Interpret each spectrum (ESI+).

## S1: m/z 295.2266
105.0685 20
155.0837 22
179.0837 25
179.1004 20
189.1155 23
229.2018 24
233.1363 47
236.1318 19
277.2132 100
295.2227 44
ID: C18H31O3+; most likely C18H30O3 as [M+H]+. No structure assigned. Much of the strong signal is not assigned to this ion. Retention 252 s.

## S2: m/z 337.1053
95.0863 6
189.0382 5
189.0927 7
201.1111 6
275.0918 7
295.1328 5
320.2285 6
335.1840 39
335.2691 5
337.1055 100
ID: Best ion formula, uncertain: C18H18NaO5+. This ion alone may not settle the call. Retention 229 s.

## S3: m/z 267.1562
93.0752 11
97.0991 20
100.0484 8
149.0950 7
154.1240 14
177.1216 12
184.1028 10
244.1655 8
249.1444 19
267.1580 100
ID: Best ion formula, uncertain: C15H23O4+. This scan alone may not settle the call. Retention 237 s.

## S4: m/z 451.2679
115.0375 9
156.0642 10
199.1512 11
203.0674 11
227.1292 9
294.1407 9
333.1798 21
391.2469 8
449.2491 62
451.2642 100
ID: Losses from the precursor: C2H4O2 to 391.2469. Formula: undetermined. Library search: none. Retention 228 s.

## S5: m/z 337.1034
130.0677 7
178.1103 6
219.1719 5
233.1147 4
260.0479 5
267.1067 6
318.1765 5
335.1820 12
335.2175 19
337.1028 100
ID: Best ion formula, uncertain: C18H18NaO5+. This ion alone may not settle the call. Retention 234 s.

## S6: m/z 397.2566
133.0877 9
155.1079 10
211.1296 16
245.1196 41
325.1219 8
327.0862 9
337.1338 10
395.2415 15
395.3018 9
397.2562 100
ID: Best ion formula, uncertain: C20H38NaO6+. This ion alone may not settle the call. Retention 254 s.

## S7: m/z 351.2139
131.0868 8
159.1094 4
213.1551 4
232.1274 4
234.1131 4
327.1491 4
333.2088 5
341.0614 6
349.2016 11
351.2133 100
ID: Best ion formula, uncertain: C20H31O5+. This scan alone may not settle the call. Retention 238 s.

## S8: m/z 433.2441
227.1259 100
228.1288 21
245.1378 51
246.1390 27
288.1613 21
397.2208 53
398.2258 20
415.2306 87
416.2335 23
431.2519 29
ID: Losses from the precursor: H2O to 415.2306, 2 H2O to 397.2208. Formula: undetermined. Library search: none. Retention 261 s.

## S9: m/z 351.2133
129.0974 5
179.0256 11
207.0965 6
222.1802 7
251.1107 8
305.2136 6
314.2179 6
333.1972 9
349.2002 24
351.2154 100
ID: The ion is C20H31O5+. This scan alone may not settle the call. Retention 234 s.

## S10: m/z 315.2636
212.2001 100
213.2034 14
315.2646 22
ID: [M+H]+ of C17H34N2O3; best candidate, uncertain: 2-[3-(decanoylamino)propyl-dimethylazaniumyl]acetate, CCCCCCCCCC(=O)NCCC[N+](C)(C)CC(=O)[O-]. Retention 239 s.
Peak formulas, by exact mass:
- 212.2001 C13H26NO+
- 315.2646 C17H35N2O3+ (precursor)
Structure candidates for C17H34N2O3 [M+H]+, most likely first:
- 2-[3-(decanoylamino)propyl-dimethylazaniumyl]acetate, CCCCCCCCCC(=O)NCCC[N+](C)(C)CC(=O)[O-], p=0.68
- not listed, p=0.32

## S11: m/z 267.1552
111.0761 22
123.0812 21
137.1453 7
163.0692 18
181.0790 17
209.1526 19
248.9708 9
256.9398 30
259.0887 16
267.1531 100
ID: Best ion formula, uncertain: C13H24NaO4+. This scan alone may not settle the call. Retention 231 s.

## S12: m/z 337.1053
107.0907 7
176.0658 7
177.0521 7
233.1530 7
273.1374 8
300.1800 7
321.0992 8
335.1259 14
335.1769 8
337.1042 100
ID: Best ion formula, uncertain: C18H18NaO5+. This ion alone may not settle the call. Retention 222 s.

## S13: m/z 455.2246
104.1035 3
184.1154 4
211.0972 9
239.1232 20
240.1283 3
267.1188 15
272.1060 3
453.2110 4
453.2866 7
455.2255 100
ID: Best ion formula, uncertain: C21H36NaO9+. Retention 258 s.
Peak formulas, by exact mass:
- 211.0972 C11H15O4+
- 239.1232 C11H20NaO4+
- 267.1188 C12H20NaO5+
- 455.2255 C21H36NaO9+ (precursor)

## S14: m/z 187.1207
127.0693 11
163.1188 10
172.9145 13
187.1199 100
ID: Best ion formula, uncertain: C10H16N2Na+. This ion alone may not settle the call. Retention 258 s.

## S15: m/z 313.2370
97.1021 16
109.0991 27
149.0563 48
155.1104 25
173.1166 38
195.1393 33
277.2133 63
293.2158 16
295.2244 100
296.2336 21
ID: C18H33O4+; most likely C18H32O4 as [M+H]+. No structure assigned. Retention 251 s.

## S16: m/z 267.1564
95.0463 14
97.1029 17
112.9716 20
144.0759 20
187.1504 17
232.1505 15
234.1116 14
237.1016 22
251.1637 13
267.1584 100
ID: Best ion formula, uncertain: C15H23O4+. This scan alone may not settle the call. Retention 256 s.

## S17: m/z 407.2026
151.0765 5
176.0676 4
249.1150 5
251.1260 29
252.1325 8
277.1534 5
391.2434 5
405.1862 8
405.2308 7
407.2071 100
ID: Best ion formula, uncertain: C22H31O7+. This scan alone may not settle the call. Retention 221 s.

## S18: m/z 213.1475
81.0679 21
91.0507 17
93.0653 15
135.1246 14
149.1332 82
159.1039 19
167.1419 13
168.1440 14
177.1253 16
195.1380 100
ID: C12H21O3+; most likely C12H20O3 as [M+H]+. No structure assigned. Retention 251 s.

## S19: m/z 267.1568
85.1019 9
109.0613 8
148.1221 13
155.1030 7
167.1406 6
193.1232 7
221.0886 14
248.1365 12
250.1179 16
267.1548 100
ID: Low-mass fragments fit 85.1019 C6H13+. Formula: undetermined. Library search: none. Retention 225 s.

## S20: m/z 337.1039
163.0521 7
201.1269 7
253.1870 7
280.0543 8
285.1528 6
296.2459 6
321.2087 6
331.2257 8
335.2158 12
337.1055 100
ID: Best ion formula, uncertain: C18H18NaO5+. This ion alone may not settle the call. Retention 261 s.

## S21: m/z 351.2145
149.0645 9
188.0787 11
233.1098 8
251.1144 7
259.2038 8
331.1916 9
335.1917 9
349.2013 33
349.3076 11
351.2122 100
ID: The ion is C20H31O5+. This scan alone may not settle the call. Retention 237 s.

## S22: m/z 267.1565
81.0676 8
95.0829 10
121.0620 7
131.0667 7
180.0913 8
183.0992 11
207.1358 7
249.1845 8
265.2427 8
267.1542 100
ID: Best ion formula, uncertain: C13H24NaO4+. Retention 227 s.
Peak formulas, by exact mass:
- 121.0620 C6H10NaO+
- 267.1542 C13H24NaO4+ (precursor)
Structure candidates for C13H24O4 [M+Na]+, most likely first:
- 8-(oxan-2-yloxy)octanoic acid, O=C(O)CCCCCCCOC1CCCCO1, p=0.13
- not listed, p=0.87

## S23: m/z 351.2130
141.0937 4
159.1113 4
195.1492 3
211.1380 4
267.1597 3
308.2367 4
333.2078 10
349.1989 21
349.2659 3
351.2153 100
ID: Best ion formula, uncertain: C20H31O5+. This scan alone may not settle the call. Retention 223 s.

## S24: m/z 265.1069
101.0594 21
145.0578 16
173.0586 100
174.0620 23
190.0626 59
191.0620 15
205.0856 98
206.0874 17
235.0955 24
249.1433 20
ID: The ion is C14H17O5+. This scan alone may not settle the call. Retention 220 s.
Peak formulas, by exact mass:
- 101.0594 C5H9O2+
- 173.0586 C11H9O2+
- 205.0856 C12H13O3+
- 235.0955 C13H15O4+
Structure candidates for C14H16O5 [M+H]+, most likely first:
- COC(=O)C1=C(O)CCc2c1ccc(OC)c2OC, p=0.12
- 2-(3,4-dimethoxyphenyl)-4-methoxy-2,3-dihydropyran-6-one, COC1=CC(=O)OC(c2ccc(OC)c(OC)c2)C1, p=0.03
- not listed, p=0.85

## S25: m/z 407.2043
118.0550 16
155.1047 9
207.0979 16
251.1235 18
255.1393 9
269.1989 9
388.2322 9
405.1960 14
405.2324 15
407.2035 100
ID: Best ion formula, uncertain: C22H31O7+. This scan alone may not settle the call. Retention 222 s.

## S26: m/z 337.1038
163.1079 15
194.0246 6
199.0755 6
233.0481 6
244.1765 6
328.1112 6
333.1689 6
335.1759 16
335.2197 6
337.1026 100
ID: Best ion formula, uncertain: C18H18NaO5+. This ion alone may not settle the call. Retention 224 s.

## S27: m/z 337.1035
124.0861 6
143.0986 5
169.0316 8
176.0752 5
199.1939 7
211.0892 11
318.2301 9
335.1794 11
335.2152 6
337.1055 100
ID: Best ion formula, uncertain: C18H18NaO5+. This ion alone may not settle the call. Retention 262 s.

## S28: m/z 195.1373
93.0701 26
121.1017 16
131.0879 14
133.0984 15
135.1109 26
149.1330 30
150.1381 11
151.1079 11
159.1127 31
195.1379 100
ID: Low-mass fragments fit 149.1330 C11H17+, 121.1017 C9H13+, 93.0701 C7H9+. Formula: undetermined. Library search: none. Retention 251 s.

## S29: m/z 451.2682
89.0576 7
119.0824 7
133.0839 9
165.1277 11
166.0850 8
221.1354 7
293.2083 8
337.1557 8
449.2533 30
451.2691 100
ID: Low-mass fragments fit 165.1277 C11H17O+. Formula: undetermined. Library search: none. Retention 220 s.

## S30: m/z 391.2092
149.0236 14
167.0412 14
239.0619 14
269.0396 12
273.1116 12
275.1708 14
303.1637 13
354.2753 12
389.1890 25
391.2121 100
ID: Best ion formula, uncertain: C22H31O6+. This scan alone may not settle the call. Much of the strong signal is not assigned to this ion. Retention 237 s.

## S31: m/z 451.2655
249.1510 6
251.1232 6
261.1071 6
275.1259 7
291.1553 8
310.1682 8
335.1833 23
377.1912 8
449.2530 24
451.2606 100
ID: Best ion formula, uncertain: C23H40NaO7+. Retention 247 s.

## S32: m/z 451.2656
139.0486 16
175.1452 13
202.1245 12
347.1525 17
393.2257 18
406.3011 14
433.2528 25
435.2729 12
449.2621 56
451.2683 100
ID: Losses from the precursor: H2O to 433.2528. Formula: undetermined. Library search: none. Retention 240 s.

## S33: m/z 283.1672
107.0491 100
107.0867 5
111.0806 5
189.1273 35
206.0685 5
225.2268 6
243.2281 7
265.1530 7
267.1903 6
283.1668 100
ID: C19H23O2+; most likely C19H22O2 as [M+H]+. No structure assigned. This scan alone may not settle the call. Retention 260 s.
Peak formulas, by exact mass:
- 107.0491 C7H7O+
- 111.0806 C7H11O+
- 189.1273 C13H17O+
- 283.1668 C19H23O2+ (precursor)
Structure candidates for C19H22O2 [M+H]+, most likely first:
- 4-[1-(4-hydroxyphenyl)-3-methylcyclohexyl]phenol, CC1CCCC(c2ccc(O)cc2)(c2ccc(O)cc2)C1, p=0.07
- 4-[1-(4-hydroxyphenyl)-4-methylcyclohexyl]phenol, CC1CCC(c2ccc(O)cc2)(c2ccc(O)cc2)CC1, p=0.03
- not listed, p=0.90

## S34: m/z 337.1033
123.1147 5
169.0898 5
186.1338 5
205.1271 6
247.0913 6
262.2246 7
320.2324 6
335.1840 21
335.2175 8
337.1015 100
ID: Best ion formula, uncertain: C18H18NaO5+. This ion alone may not settle the call. Retention 258 s.

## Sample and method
Species: Homo sapiens
Mass spectrometer: maXis
Preparation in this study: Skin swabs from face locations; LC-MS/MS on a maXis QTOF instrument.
Material: facial skin swab
Time: end of washout, week 4
Treatment: no cleanser (washout, water only)
Project: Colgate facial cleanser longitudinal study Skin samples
